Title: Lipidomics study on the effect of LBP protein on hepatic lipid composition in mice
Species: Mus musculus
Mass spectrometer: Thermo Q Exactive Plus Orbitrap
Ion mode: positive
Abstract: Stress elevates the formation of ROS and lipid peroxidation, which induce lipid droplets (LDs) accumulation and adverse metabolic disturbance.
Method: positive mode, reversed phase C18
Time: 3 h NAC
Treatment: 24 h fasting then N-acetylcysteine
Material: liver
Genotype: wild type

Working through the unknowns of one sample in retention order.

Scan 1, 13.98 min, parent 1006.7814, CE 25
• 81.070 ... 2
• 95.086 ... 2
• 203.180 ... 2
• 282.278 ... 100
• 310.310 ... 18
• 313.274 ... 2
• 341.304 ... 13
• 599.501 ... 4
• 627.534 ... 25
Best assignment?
C59H109NO9P+; most likely C59H108NO9P as [M+H]+. No structure assigned. Class: Glycerophospholipids. (p = 0.90).
Ranked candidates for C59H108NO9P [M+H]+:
  CCCCCC=CCC=CCC=CCC=CCCCC(=O)OC(COC(=O)CCCCCCCCCCCCCCCCC)COP(=O)(O)OCCNC(=O)CCCCCCCCCCCCCCC (22%)
  CCCCCC=CCC=CCC=CCC=CCCCC(=O)OCC(COP(=O)(O)OCCNC(=O)CCCCCCCCCCCCCCC)OC(=O)CCCCCCCCCCCCCCCCC (21%)
  none of these (57%)
Assigned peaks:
  282.278 C18H36NO+
  310.310 C20H40NO+
  341.304 C21H41O3+
  627.534 C41H71O4+

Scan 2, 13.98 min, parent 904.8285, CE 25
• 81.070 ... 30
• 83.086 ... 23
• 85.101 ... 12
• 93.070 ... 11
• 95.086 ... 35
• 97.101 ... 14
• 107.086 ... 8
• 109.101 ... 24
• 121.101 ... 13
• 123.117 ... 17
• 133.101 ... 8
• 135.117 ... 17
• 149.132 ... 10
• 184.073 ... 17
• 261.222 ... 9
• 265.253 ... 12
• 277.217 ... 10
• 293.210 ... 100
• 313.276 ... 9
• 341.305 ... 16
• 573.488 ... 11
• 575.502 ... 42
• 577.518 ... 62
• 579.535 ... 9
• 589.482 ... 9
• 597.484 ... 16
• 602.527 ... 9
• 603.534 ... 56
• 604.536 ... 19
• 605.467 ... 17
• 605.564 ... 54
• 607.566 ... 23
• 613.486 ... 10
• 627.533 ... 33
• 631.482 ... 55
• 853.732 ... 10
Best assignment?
Ion formula probably C57H110NO6+. Class: Glycerolipids. (p = 0.86) The spectrum may be mixed.
Assigned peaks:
  81.070 C6H9+
  83.086 C6H11+
  85.101 C6H13+
  93.070 C7H9+
  95.086 C7H11+
  97.101 C7H13+
  107.086 C8H11+
  109.101 C8H13+
  121.101 C9H13+
  123.117 C9H15+
  133.101 C10H13+
  135.117 C10H15+
  149.132 C11H17+
  184.073 C9H12O4+•
  261.222 C18H29O+
  265.253 C18H33O+
  277.217 C18H29O2+
  313.276 C19H37O3+
  341.305 C21H41O3+
  575.502 C37H67O4+
  577.518 C37H69O4+
  579.535 C37H71O4+
  603.534 C39H71O4+
  607.566 C39H75O4+

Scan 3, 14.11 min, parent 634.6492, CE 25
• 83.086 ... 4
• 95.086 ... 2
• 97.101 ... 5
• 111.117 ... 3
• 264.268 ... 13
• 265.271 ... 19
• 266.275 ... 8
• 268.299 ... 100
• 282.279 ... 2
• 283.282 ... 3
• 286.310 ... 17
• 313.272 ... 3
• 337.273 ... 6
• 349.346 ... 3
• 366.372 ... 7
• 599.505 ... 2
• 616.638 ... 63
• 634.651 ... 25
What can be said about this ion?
C42H84NO2+; most likely C42H83NO2 as [M+H]+. No structure assigned.

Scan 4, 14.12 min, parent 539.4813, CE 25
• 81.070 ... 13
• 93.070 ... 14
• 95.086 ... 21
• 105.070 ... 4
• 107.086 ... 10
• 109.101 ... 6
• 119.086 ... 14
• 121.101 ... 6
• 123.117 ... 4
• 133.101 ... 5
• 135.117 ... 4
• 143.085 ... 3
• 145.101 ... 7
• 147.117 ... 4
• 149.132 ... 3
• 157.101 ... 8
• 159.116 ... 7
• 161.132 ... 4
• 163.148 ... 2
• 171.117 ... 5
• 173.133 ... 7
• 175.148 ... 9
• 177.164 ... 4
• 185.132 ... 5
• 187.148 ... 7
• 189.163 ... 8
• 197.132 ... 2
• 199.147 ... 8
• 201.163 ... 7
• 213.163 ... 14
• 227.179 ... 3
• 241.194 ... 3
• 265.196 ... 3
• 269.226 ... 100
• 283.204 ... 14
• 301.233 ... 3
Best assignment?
Ion formula probably C37H63O2+.

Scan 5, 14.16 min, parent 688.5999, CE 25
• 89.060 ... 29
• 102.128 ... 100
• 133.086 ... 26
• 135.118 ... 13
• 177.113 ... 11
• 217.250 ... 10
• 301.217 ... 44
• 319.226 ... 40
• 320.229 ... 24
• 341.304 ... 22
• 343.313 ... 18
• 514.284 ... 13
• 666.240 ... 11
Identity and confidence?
A weak lead: Cer 42:1;O2, C42H83NO3, [M+K]+. This ion alone may not settle the call. (p = 0.58).
Assigned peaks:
  102.128 C6H16N+
  135.118 C10H15+
  341.304 C21H41O3+

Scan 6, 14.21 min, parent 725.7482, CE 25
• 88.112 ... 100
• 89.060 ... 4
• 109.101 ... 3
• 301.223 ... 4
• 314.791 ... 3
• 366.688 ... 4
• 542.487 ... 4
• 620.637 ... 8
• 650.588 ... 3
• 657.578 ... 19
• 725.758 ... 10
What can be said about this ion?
By mass alone: 88.112 C5H14N+. Candidate ion formulas, none certain: C46H97N2O3+, score 0.23. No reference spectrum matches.

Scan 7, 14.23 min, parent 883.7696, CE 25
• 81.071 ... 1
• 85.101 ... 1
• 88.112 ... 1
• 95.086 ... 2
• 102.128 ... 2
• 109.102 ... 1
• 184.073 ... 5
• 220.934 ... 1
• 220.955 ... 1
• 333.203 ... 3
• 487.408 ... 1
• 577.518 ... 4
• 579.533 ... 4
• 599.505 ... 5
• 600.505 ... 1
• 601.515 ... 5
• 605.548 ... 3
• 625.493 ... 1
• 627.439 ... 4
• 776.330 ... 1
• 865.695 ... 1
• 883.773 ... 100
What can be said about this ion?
By mass alone: 109.102 C8H13+, 102.128 C6H16N+, 95.086 C7H11+, 88.112 C5H14N+, 85.101 C6H13+, 81.071 C6H9+. No formula scored well. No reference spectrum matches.

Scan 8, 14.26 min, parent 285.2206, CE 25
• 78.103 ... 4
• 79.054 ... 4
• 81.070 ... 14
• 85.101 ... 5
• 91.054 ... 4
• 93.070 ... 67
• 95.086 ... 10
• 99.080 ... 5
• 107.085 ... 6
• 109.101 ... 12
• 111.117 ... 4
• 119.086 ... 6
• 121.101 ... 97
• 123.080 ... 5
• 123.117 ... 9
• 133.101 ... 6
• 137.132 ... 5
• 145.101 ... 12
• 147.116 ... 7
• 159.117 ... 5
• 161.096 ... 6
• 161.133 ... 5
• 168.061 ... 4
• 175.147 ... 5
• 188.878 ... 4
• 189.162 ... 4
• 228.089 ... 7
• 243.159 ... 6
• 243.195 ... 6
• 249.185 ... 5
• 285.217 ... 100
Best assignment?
Candidate ion formulas, none certain: C20H29O+, score 0.87. Under C20H29O+: assigned ions: 161.133 C12H17+, 161.096 C11H13O+, 159.117 C12H15+, 147.116 C11H15+, 145.101 C11H13+, 137.132 C10H17+, 133.101 C10H13+, 123.117 C9H15+, 123.080 C8H11O+, 121.101 C9H13+, 119.086 C9H11+, 111.117 C8H15+, 109.101 C8H13+, 107.085 C8H11+, 99.080 C6H11O+, 95.086 C7H11+, 93.070 C7H9+, 91.054 C7H7+, 85.101 C6H13+, 81.070 C6H9+, 79.054 C6H7+. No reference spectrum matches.

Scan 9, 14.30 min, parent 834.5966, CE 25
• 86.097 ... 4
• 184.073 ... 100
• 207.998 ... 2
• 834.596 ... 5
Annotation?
C48H85NO8P+; most likely C48H84NO8P as [M+H]+. No structure assigned. (p = 0.90).
Assigned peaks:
  86.097 C5H12N+
  184.073 C5H15NO4P+
  834.596 C48H85NO8P+ (precursor)

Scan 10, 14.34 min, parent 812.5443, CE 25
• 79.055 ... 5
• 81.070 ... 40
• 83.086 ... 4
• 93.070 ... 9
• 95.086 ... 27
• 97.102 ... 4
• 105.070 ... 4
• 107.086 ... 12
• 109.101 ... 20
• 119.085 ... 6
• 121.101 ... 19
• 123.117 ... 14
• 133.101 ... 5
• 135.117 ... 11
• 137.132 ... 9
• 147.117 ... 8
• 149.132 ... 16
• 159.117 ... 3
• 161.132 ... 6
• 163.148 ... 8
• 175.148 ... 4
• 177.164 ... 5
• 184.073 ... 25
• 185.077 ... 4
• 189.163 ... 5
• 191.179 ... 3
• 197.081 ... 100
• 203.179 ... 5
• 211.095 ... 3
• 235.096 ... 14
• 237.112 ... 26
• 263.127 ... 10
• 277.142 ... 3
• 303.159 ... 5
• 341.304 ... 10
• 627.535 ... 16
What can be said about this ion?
A weak lead: PS 38:4, C44H78NO10P, [M+H]+. (p = 0.59) The spectrum may be mixed.
Assigned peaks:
  79.055 C6H7+
  81.070 C6H9+
  93.070 C7H9+
  95.086 C7H11+
  107.086 C8H11+
  109.101 C8H13+
  119.085 C9H11+
  121.101 C9H13+
  123.117 C9H15+
  133.101 C10H13+
  135.117 C10H15+
  137.132 C10H17+
  147.117 C11H15+
  149.132 C11H17+
  161.132 C12H17+
  163.148 C12H19+
  175.148 C13H19+
  177.164 C13H21+
  184.073 C5H15NO4P+
  189.163 C14H21+
  197.081 C10H13O4+
  203.179 C15H23+
  235.096 C13H15O4+
  237.112 C13H17O4+
  263.127 C15H19O4+
  341.304 C21H41O3+
  627.535 C41H71O4+

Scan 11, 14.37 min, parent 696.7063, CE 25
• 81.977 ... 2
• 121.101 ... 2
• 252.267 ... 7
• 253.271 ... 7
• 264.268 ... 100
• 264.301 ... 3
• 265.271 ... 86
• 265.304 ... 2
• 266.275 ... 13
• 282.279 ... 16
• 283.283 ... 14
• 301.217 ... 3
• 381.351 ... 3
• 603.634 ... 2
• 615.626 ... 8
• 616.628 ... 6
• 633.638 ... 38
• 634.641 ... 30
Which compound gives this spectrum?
Ion formula probably C44H91N2O3+. The selected precursor is its M+1 isotope peak.

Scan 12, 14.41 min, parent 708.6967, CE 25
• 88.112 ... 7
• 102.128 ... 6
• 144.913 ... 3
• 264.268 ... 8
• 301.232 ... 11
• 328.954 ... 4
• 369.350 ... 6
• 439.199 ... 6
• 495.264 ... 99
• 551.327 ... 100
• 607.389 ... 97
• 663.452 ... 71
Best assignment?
By mass alone: 102.128 C6H16N+, 88.112 C5H14N+. No formula scored well. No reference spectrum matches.

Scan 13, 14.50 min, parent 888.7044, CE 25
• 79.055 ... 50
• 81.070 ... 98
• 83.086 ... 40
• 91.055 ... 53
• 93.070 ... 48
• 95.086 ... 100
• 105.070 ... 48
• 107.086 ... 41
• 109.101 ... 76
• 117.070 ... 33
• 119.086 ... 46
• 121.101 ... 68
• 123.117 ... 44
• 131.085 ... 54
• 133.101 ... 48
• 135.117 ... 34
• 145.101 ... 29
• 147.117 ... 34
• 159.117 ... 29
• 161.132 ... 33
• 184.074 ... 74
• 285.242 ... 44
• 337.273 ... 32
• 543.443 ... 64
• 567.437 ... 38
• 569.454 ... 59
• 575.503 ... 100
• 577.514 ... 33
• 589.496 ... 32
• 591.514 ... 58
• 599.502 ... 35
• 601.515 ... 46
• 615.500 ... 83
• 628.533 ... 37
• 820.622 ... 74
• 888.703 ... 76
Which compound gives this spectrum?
By mass alone: 161.132 C12H17+, 159.117 C12H15+, 147.117 C11H15+, 145.101 C11H13+, 135.117 C10H15+, 133.101 C10H13+, 131.085 C10H11+, 123.117 C9H15+, 121.101 C9H13+, 119.086 C9H11+, 117.070 C9H9+, 109.101 C8H13+, 107.086 C8H11+, 105.070 C8H9+, 95.086 C7H11+, 93.070 C7H9+, 91.055 C7H7+, 83.086 C6H11+, 81.070 C6H9+, 79.055 C6H7+. Often a marker: 91.055 (benzyl or tropylium); isomers are possible. No formula scored well. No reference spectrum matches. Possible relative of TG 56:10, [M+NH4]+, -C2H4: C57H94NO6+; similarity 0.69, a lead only.

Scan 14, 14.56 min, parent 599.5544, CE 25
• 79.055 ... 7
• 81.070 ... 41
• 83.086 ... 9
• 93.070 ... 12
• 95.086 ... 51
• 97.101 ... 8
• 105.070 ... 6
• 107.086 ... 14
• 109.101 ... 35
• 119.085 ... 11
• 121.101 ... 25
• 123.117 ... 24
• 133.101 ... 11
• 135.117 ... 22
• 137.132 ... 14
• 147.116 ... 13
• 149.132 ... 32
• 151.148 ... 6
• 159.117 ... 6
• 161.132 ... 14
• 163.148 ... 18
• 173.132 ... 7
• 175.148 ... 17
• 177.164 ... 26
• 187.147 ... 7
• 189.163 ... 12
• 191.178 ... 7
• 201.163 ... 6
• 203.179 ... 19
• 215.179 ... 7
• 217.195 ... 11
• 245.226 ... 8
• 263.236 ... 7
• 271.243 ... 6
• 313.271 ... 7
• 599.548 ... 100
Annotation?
Candidate ion formulas, none certain: C44H71+, score 0.90. Under C44H71+: fragments: 271.243 C20H31+, 245.226 C18H29+, 217.195 C16H25+, 215.179 C16H23+, 203.179 C15H23+, 201.163 C15H21+, 189.163 C14H21+, 177.164 C13H21+, 175.148 C13H19+, 173.132 C13H17+, 163.148 C12H19+, 161.132 C12H17+, 159.117 C12H15+, 151.148 C11H19+, 149.132 C11H17+, 147.116 C11H15+, 137.132 C10H17+, 135.117 C10H15+, 133.101 C10H13+, 123.117 C9H15+, 121.101 C9H13+, 119.085 C9H11+, 109.101 C8H13+, 107.086 C8H11+, 105.070 C8H9+, 97.101 C7H13+, 95.086 C7H11+, 93.070 C7H9+, 83.086 C6H11+, 81.070 C6H9+, 79.055 C6H7+. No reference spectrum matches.

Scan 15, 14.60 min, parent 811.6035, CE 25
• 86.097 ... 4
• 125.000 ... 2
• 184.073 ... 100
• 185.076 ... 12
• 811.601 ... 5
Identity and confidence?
Lipid PC 38:4 (C46H84NO8P, [M+H]+); chains and positions are not fixed. The selected precursor is its M+1 isotope peak. (p = 0.93)

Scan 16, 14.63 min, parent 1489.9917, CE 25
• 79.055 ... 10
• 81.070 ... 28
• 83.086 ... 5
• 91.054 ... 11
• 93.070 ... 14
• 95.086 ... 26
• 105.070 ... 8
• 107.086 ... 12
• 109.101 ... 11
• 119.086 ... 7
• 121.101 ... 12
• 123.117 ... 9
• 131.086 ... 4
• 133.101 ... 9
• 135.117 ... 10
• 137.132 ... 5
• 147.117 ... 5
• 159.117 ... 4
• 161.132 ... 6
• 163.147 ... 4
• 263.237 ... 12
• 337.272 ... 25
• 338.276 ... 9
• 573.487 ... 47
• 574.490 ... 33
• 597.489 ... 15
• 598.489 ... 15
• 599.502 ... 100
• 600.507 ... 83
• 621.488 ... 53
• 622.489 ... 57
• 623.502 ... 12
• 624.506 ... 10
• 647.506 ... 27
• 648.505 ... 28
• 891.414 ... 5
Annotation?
Ion formula probably C83H144NO17P2+. The selected precursor is its M+1 isotope peak.
